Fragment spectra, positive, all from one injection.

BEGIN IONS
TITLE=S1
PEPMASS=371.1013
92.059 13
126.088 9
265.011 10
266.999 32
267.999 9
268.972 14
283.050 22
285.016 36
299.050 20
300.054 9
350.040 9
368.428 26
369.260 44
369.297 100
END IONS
Likely siloxane background ion. This scan alone may not settle the call. RT = 6.8 min

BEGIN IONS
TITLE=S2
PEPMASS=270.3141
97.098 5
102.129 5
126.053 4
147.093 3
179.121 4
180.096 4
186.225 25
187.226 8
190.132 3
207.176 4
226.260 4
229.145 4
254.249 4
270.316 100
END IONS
Ion formula C18H40N+; adduct and structure open. This scan alone may not settle the call. RT = 6.8 min

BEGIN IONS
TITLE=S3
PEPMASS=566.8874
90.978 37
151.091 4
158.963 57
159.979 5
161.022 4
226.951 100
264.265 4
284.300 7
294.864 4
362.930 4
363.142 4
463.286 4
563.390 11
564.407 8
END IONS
Likely inorganic or metal-containing ion. RT = 7.0 min

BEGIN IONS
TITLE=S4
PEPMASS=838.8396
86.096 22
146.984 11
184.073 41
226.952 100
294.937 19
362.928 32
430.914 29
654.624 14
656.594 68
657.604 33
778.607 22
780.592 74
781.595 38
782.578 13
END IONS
Reads as salt cluster ion (C12H8O20F6Na11+). This scan alone may not settle the call. RT = 7.0 min

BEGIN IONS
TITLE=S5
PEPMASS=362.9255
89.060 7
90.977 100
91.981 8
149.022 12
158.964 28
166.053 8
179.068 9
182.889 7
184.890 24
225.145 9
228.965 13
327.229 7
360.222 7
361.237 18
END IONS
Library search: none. No confident formula. Fragments with one fitting formula: 89.060 C4H9O2+. RT = 6.6 min

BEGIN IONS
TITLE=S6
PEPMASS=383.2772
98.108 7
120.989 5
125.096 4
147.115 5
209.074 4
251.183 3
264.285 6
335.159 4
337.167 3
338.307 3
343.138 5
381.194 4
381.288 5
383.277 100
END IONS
Best ion formula, uncertain: C22H39O5+. This scan alone may not settle the call. RT = 6.9 min

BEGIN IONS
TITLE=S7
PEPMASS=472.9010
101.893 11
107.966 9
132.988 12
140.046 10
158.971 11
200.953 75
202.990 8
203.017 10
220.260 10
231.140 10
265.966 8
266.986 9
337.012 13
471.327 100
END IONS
Likely inorganic or metal-containing ion. This scan alone may not settle the call. RT = 7.0 min

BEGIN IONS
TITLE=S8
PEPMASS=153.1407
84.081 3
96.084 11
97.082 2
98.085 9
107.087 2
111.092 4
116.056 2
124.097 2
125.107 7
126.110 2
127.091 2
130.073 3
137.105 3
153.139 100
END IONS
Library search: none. No confident formula. Fragments with one fitting formula: 125.107 C7H13N2+, 111.092 C6H11N2+, 84.081 C5H10N+. Often a marker: 84.081 (lysine or pipecolate immonium); isomers are possible. RT = 6.9 min

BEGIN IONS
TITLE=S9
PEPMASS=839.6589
86.097 28 C5H12N+
146.979 12
184.072 64
226.953 12
362.930 16
498.898 12
653.597 12
654.615 24
656.593 62
657.602 43
778.609 13 C44H86NNaO6P+ (C2H7NO lost)
780.585 100 C43H84NNaO7P+ (C3H9N lost)
781.591 58
839.660 43 C46H93N2NaO7P+ (precursor)
END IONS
Tentatively the lipid SM 41:1;O3 (C46H93N2O7P, [M+Na]+). RT = 6.5 min

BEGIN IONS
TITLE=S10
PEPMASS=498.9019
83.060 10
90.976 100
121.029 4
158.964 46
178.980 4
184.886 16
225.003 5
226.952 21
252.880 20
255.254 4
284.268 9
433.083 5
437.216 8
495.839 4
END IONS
Likely inorganic or metal-containing ion. RT = 6.9 min

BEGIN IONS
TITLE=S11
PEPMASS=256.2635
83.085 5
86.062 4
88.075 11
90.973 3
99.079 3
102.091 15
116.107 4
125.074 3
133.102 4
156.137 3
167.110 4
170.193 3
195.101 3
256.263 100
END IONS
Ion C16H34NO+, likely [M+H]+ of C16H33NO; structure open. RT = 6.9 min

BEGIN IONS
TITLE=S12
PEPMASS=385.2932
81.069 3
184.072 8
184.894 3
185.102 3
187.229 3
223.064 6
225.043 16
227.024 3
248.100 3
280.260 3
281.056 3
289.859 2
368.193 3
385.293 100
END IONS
Likely siloxane background ion. This scan alone may not settle the call. RT = 6.6 min

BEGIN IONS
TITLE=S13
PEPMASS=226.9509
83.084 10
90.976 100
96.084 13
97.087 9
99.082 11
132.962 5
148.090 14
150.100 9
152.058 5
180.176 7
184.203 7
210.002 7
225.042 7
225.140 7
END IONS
Reads as salt cluster ion (C3H3O6Na4+). This scan alone may not settle the call. RT = 6.9 min

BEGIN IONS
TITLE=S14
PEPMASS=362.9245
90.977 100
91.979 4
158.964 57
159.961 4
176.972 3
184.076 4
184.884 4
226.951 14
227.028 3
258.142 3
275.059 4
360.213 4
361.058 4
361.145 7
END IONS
Likely inorganic or metal-containing ion. RT = 7.0 min

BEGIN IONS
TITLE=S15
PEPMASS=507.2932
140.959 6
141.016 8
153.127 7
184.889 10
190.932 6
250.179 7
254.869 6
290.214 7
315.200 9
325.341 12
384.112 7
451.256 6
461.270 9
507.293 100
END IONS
Best ion formula, uncertain: C26H44NaO8+. This scan alone may not settle the call. RT = 6.5 min

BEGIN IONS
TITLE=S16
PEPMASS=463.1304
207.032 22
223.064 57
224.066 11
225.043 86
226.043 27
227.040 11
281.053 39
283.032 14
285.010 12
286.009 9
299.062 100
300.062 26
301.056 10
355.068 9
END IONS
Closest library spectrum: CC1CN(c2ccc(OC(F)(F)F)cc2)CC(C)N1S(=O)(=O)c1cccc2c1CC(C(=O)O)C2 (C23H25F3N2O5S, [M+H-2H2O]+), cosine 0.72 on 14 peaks; too weak to name it. No confident formula. RT = 6.8 min

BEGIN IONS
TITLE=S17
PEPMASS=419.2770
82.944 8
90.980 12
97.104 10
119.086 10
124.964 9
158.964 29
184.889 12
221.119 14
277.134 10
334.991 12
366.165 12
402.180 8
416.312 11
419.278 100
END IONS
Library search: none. No confident formula. Fragments with one fitting formula: 119.086 C9H11+. RT = 6.6 min

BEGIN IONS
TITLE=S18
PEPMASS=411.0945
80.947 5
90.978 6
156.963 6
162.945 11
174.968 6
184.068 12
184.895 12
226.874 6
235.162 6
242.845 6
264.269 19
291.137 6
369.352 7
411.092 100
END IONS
Best ion formula, uncertain: C20H15F3N2NaO3+. This ion alone may not settle the call. RT = 6.6 min

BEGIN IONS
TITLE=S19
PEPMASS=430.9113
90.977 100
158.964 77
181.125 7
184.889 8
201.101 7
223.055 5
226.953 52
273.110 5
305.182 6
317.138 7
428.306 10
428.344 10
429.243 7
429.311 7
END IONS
Likely inorganic or metal-containing ion. RT = 7.0 min

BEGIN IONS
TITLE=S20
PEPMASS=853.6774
184.073 100
184.895 21
292.296 50 C18H39NNa+
310.309 20 C20H40NO+
310.929 26
378.914 57
670.610 74
671.610 29
677.674 19
792.600 35
794.604 63 C44H86NNaO7P+ (C3H9N lost)
795.605 43
796.615 23 C44H88NNaO7P+ (C3H7N lost)
853.680 70 C47H95N2NaO7P+ (precursor)
END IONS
Ion formula C47H95N2NaO7P+; adduct and structure open. Likely class: Sphingolipids. This scan alone may not settle the call. RT = 6.8 min

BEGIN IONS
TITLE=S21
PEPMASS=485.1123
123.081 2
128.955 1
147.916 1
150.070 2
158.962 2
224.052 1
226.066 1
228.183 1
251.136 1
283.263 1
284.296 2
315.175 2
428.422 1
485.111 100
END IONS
Best ion formula, uncertain: C23H21F3N2NaO3S+. This ion alone may not settle the call. RT = 6.8 min

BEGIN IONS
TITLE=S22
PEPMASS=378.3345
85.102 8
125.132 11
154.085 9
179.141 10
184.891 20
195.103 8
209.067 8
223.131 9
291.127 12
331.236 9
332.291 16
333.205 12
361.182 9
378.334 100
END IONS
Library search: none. No confident formula. Neutral losses: C2H6O to 332.291. Fragments with one fitting formula: 125.132 C9H17+. RT = 7.0 min

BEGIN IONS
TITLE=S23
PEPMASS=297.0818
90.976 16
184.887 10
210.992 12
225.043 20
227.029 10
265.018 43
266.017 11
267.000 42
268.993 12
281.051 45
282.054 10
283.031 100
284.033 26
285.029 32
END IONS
Likely siloxane background ion. This scan alone may not settle the call. RT = 6.6 min

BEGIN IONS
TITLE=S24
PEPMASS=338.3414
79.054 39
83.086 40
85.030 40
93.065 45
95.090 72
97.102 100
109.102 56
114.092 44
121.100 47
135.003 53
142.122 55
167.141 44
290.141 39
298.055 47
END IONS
Ion C22H44NO+, likely [M+H]+ of C22H43NO; structure open. Much of the strong signal is not assigned to this ion. RT = 6.6 min

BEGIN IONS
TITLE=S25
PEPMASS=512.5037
88.075 4 C4H10NO+
120.992 3
156.948 4
228.237 10
229.232 4
256.265 100 C16H34NO+
257.269 24
262.864 4
274.275 10 C16H36NO2+
283.262 98 C18H35O2+
284.265 26
343.220 4
510.265 4
512.502 47 C32H66NO3+ (precursor)
END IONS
Ion formula C32H66NO3+; adduct and structure open. This scan alone may not settle the call. RT = 6.7 min

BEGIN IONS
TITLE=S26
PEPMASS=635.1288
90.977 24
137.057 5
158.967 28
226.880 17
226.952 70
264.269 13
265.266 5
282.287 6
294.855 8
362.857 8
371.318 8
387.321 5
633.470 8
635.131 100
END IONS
Likely inorganic or metal-containing ion. This scan alone may not settle the call. RT = 6.9 min

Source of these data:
MS platform: maXis
Run type: blank
Method: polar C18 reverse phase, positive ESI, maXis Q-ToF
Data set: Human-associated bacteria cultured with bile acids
